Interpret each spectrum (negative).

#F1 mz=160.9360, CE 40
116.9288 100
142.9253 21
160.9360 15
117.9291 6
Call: Likely inorganic or metal-containing ion. Estimated probability 0.80. Eluted at 12.1 min.

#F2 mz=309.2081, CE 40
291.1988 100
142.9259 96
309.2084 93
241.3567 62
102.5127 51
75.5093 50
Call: Tentative composition C18H29O4-. This scan alone may not settle the call. Some main peaks are unassigned, so the spectrum may be mixed. The spectrum may be mixed. Eluted at 12.0 min.

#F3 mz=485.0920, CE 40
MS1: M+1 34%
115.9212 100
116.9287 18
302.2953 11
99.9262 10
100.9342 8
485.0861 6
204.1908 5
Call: Likely inorganic or metal-containing ion. Estimated probability 0.80. Eluted at 12.1 min.

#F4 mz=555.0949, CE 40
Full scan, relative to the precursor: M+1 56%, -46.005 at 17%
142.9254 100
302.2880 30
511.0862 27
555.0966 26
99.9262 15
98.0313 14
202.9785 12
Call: Likely inorganic or metal-containing ion. This scan alone may not settle the call. Estimated probability 0.78. Eluted at 12.1 min.

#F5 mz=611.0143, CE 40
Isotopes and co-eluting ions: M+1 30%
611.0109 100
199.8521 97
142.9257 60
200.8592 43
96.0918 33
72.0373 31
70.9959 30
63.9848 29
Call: Likely inorganic or metal-containing ion. Estimated probability 0.65. Eluted at 12.1 min.

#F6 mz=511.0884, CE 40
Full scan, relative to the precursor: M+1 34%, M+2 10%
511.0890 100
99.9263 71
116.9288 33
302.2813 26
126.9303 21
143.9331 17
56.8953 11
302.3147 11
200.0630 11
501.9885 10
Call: Likely inorganic or metal-containing ion. Estimated probability 0.80. Eluted at 12.1 min.

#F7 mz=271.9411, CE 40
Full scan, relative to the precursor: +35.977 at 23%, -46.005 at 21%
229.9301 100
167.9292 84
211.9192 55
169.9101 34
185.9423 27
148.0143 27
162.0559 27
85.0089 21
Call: Likely inorganic or metal-containing ion. Estimated probability 0.80. Eluted at 12.0 min.

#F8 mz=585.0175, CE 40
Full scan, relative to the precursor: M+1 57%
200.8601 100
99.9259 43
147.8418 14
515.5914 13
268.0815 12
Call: Likely inorganic or metal-containing ion. Estimated probability 0.65. Eluted at 12.1 min.

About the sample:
Organism or sample type: Mus musculus
Acquired on: Thermo Q Exactive HF hybrid Orbitrap
Preparation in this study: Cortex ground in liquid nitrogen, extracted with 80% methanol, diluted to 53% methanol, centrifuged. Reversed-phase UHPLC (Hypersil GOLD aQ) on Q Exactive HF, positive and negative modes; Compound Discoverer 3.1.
Material: anterior cingulate cortex
Genotype: FMR1 knockout
Sample metadata: sample source: Anterior Cingulate Cortex; treatment: KO; chromatography: Reversed phase; Thermo Hypersil GOLD aQ (100 x 2.1mm,1.9um)
Project: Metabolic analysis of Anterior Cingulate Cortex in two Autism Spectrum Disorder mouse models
